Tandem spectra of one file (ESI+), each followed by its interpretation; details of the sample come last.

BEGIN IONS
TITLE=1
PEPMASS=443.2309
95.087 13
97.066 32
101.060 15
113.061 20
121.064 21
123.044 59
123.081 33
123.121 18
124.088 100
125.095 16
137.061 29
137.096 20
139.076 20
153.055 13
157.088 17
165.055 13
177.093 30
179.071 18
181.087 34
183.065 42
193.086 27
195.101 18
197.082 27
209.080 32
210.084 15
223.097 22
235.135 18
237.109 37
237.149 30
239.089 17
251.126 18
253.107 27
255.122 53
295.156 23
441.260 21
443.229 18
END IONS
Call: Small ions: 123.081 C8H11O+, 113.061 C6H9O2+, 95.087 C7H11+. Formula: undetermined. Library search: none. Observed at 11.8 min.

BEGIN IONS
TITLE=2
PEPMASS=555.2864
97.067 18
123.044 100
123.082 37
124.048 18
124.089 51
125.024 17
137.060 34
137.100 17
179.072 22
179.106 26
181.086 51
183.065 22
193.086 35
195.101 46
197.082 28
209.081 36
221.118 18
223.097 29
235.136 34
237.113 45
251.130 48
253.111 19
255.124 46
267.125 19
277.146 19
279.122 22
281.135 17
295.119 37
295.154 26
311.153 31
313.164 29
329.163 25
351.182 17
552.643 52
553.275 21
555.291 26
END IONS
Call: Formula: undetermined. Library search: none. Observed at 11.9 min.

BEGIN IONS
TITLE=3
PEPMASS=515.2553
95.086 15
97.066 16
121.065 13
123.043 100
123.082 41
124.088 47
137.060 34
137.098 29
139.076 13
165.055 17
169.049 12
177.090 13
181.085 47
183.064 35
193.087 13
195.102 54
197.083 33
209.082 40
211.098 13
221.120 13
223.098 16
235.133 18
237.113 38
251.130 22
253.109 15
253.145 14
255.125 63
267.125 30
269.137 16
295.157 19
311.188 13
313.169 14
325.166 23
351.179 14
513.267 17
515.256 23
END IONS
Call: Small ions: 95.086 C7H11+. Formula: undetermined. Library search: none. Observed at 11.9 min.

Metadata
Organism or sample type: Homo sapiens
Instrument: maXis
This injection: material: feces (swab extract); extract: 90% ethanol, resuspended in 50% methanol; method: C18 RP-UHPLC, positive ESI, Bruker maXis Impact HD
Title: feeding study
